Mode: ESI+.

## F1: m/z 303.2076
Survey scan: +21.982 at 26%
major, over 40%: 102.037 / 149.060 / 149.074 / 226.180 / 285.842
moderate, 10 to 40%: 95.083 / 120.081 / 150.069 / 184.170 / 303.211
No annotation. Retention 652 s. Energy setting: 15.

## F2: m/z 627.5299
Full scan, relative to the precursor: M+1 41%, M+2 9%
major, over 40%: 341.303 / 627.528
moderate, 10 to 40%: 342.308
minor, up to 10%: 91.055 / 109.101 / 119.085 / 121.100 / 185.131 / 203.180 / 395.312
Ranked ion formulas (unconfirmed): C36H71N2O6+, score 0.20. Retention 651 s. Energy setting: 15.

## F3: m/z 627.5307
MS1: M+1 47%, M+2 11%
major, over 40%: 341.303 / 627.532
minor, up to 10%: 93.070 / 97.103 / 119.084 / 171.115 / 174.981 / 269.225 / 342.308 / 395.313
No annotation. Retention 649 s. Energy setting: 15.

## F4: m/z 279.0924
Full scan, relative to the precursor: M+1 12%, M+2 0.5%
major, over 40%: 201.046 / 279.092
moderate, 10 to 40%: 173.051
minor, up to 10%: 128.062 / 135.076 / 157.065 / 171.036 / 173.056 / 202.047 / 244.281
[M+H]+ of C18H15OP; best candidate, uncertain: Triphenylphosphine oxide, O=P(c1ccccc1)(c1ccccc1)c1ccccc1. Likely class: Benzene and substituted derivatives. (p = 0.69). Retention 647 s. Energy setting: 15.
Ranked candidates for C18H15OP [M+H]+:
Triphenylphosphine oxide, O=P(c1ccccc1)(c1ccccc1)c1ccccc1: 0.69
something else: 0.31
Peak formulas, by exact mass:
201.046 C12H10OP+
279.092 precursor

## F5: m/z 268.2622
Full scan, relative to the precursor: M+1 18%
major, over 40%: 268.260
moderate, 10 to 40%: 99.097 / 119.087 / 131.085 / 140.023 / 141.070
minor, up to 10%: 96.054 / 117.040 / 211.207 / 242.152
Tentative composition C17H34NO+. A better scan would help confirm this. Retention 650 s. Energy setting: 15.

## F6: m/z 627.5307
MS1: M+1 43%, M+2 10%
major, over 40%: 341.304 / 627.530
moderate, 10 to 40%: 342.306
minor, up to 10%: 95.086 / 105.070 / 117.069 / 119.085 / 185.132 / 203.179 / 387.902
Tentative composition C41H71O4+. Retention 648 s. Energy setting: 15.
Peak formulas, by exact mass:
95.086 C7H11+
105.070 C8H9+
117.069 C9H9+
119.085 C9H11+
185.132 C14H17+
203.179 C15H23+
341.304 C21H41O3+
627.530 precursor

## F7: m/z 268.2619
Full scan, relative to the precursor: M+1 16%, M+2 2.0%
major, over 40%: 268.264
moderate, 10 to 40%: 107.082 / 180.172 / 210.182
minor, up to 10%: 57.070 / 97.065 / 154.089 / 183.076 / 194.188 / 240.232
Tentative composition C17H34NO+. A better scan would help confirm this. (p = 0.70). Retention 652 s. Energy setting: 15.
Peak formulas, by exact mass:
57.070 C4H9+
97.065 C6H9O+
180.172 C12H22N+
194.188 C13H24N+
240.232 C15H30NO+
268.264 precursor

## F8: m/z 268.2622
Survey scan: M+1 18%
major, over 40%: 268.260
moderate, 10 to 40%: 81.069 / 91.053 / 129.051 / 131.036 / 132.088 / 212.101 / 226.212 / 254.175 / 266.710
Tentative composition C17H34NO+. A better scan would help confirm this. Retention 649 s. Energy setting: 15.

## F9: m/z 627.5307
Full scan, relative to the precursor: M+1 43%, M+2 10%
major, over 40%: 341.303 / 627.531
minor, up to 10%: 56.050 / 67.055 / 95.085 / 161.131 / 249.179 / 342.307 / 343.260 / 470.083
Ranked ion formulas (unconfirmed): C36H71N2O6+, score 0.12. Retention 647 s. Energy setting: 15.

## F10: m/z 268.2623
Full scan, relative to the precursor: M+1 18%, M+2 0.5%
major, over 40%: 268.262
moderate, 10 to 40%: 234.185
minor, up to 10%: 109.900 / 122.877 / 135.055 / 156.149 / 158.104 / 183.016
Tentative composition C17H34NO+. A better scan would help confirm this. Retention 644 s. Energy setting: 15.

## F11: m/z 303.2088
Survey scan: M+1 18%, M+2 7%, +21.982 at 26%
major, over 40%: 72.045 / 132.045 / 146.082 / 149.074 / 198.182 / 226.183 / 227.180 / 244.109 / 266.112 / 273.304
No confident match or formula. Retention 643 s. Energy setting: 15.

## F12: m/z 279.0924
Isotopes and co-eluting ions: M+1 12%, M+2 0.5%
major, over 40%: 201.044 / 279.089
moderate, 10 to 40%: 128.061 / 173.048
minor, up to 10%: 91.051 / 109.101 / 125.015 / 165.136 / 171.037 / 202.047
[M+H]+ of C18H15OP, probably Triphenylphosphine oxide, O=P(c1ccccc1)(c1ccccc1)c1ccccc1. (p = 0.85). Retention 645 s. Energy setting: 15.
Ranked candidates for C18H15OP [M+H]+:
Triphenylphosphine oxide, O=P(c1ccccc1)(c1ccccc1)c1ccccc1: 0.85
something else: 0.15
Peak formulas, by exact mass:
125.015 C6H6OP+
201.044 C12H10OP+ (piece *P(=O)(c1ccccc1)c1ccccc1)
279.089 precursor

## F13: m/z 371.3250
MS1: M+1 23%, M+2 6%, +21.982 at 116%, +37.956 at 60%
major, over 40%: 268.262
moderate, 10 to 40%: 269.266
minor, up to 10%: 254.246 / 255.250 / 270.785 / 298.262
Tentative composition C21H43N2O3+. (p = 0.77). Retention 647 s. Energy setting: 15.
Peak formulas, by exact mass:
254.246 C16H32NO+
268.262 C17H34NO+

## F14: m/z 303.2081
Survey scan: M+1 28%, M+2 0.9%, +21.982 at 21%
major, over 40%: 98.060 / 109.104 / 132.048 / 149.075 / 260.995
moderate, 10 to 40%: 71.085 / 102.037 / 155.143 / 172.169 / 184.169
No confident match or formula. Retention 650 s. Energy setting: 15.

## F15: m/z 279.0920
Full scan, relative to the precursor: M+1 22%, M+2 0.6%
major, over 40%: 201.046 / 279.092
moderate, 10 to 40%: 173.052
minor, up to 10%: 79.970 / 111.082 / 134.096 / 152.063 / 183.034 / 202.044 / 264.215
[M+H]+ of C18H15OP, probably Triphenylphosphine oxide, O=P(c1ccccc1)(c1ccccc1)c1ccccc1. (p = 0.84). Retention 651 s. Energy setting: 15.
Ranked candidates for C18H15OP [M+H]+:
Triphenylphosphine oxide, O=P(c1ccccc1)(c1ccccc1)c1ccccc1: 0.84
something else: 0.16
Peak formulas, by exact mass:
201.046 C12H10OP+ (piece *P(=O)(c1ccccc1)c1ccccc1)
279.092 precursor

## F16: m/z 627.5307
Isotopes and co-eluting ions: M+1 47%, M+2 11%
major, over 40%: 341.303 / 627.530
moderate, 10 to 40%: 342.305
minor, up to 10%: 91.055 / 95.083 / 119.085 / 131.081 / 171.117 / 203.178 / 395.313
Tentative composition C41H71O4+. Retention 650 s. Energy setting: 15.
Peak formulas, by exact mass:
91.055 C7H7+
95.083 C7H11+
119.085 C9H11+
171.117 C13H15+
203.178 C15H23+
341.303 C21H41O3+
395.313 C24H43O4+
627.530 precursor

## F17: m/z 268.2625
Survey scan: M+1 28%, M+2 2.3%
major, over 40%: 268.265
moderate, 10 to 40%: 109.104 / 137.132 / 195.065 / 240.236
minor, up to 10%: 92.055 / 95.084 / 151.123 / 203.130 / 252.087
Tentative composition C17H34NO+. A better scan would help confirm this. Retention 644 s. Energy setting: 15.

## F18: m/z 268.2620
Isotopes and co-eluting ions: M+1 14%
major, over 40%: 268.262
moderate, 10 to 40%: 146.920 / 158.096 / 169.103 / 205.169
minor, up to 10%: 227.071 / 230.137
Tentative composition C17H34NO+. A better scan would help confirm this. Retention 648 s. Energy setting: 15.

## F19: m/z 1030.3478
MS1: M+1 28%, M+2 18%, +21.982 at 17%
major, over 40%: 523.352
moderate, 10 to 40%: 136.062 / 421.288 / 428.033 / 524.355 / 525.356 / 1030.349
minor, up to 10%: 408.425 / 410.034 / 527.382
The ion is C39H67N7O17P3S+. Much of the strong signal is not assigned to this ion. Retention 644 s. Energy setting: 15.

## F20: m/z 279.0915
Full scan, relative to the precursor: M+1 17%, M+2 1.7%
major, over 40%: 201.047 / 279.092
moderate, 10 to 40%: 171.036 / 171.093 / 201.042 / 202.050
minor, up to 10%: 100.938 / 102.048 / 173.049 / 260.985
Ion C18H16OP+, likely [M+H]+ of C18H15OP; structure open. Likely class: Benzene and substituted derivatives. A better scan would help confirm this. (p = 0.93). Retention 649 s. Energy setting: 15.
Ranked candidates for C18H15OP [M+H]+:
Triphenylphosphine oxide, O=P(c1ccccc1)(c1ccccc1)c1ccccc1: 0.10
something else: 0.90
Peak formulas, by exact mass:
201.047 C12H10OP+
279.092 precursor

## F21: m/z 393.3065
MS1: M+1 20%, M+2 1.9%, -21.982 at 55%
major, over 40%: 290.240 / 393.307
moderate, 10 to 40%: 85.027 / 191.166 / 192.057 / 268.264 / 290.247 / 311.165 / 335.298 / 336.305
Tentative composition C21H42N2NaO3+. This ion alone may not settle the call. Retention 652 s. Energy setting: 15.

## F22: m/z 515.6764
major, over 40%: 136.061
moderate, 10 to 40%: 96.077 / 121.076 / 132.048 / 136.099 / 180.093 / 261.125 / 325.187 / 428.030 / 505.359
Likely multiply charged ion. This ion alone may not settle the call. (p = 0.90). Retention 643 s. Energy setting: 15.

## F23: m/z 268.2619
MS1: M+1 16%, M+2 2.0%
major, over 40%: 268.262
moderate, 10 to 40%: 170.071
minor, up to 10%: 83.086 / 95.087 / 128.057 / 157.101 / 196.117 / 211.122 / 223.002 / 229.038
Tentative composition C17H34NO+. A better scan would help confirm this. Retention 651 s. Energy setting: 15.

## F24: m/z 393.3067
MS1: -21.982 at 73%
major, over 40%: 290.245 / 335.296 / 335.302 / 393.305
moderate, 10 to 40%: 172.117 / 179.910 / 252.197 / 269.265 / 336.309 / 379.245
Tentative composition C21H42N2NaO3+. This ion alone may not settle the call. Retention 648 s. Energy setting: 15.

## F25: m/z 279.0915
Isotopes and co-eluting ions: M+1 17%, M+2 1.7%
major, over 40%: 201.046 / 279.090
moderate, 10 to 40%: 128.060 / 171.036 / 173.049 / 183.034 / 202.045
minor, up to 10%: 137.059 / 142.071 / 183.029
[M+H]+ of C18H15OP, probably Triphenylphosphine oxide, O=P(c1ccccc1)(c1ccccc1)c1ccccc1. Likely class: Benzene and substituted derivatives. (p = 0.72). Retention 648 s. Energy setting: 15.
Ranked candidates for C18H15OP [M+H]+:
Triphenylphosphine oxide, O=P(c1ccccc1)(c1ccccc1)c1ccccc1: 0.72
something else: 0.28
Peak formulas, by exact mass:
201.046 C12H10OP+ (piece *P(=O)(c1ccccc1)c1ccccc1)
279.090 precursor

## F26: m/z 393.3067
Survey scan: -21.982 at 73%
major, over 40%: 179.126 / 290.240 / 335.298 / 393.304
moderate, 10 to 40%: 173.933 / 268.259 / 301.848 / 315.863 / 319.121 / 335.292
Tentative composition C21H42N2NaO3+. This ion alone may not settle the call. Retention 649 s. Energy setting: 15.

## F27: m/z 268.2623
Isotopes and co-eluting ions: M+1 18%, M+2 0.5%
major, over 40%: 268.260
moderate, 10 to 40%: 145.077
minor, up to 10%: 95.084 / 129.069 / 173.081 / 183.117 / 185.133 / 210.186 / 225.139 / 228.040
Tentative composition C17H34NO+. A better scan would help confirm this. Retention 645 s. Energy setting: 15.

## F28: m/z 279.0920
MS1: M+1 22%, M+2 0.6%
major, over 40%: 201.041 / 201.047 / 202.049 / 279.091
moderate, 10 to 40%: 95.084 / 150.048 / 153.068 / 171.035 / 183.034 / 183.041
The ion is C18H16OP+. A better scan would help confirm this. Retention 652 s. Energy setting: 15.

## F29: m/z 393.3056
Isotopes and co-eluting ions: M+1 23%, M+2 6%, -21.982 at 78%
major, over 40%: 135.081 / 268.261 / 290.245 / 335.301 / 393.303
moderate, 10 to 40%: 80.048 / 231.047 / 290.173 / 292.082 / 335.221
Likely Myristamidopropyl betaine, CCCCCCCCCCCCCC(=O)NCCC[N+](C)(C)CC(=O)[O-] or a close isomer (C21H42N2O3, [M+Na]+). This ion alone may not settle the call. (p = 0.71). Retention 650 s. Energy setting: 15.
Peak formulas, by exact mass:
135.081 C9H11O+
268.261 C17H34NO+
393.303 precursor

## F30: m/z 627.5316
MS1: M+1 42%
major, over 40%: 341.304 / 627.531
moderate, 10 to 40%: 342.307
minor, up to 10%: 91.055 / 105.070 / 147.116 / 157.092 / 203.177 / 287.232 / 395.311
No confident match or formula. Retention 643 s. Energy setting: 15.

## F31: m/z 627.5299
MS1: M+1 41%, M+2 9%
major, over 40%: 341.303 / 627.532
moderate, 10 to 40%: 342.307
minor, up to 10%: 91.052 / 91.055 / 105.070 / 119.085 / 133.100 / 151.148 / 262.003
Tentative composition C41H71O4+. Retention 652 s. Energy setting: 15.
Peak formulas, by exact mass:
91.052 C7H7+
91.055 C7H7+
105.070 C8H9+
119.085 C9H11+
133.100 C10H13+
151.148 C11H19+
341.303 C21H41O3+
627.532 precursor

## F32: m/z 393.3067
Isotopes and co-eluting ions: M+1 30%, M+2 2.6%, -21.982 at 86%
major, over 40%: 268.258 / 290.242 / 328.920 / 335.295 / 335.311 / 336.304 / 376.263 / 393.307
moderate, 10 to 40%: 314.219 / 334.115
Tentative composition C21H42N2NaO3+. This ion alone may not settle the call. Retention 647 s. Energy setting: 15.

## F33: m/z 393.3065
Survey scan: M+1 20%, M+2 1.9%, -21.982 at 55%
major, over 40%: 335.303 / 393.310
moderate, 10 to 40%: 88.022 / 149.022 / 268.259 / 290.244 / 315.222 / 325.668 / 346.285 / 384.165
Tentative composition C21H42N2NaO3+. This ion alone may not settle the call. Retention 652 s. Energy setting: 15.

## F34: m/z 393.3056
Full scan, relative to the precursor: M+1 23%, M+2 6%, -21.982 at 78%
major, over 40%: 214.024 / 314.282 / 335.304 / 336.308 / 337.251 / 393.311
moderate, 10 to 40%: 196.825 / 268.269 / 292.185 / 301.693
Tentative composition C21H42N2NaO3+. This ion alone may not settle the call. Retention 650 s. Energy setting: 15.

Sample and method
MS platform: Waters SYNAPT G2-S
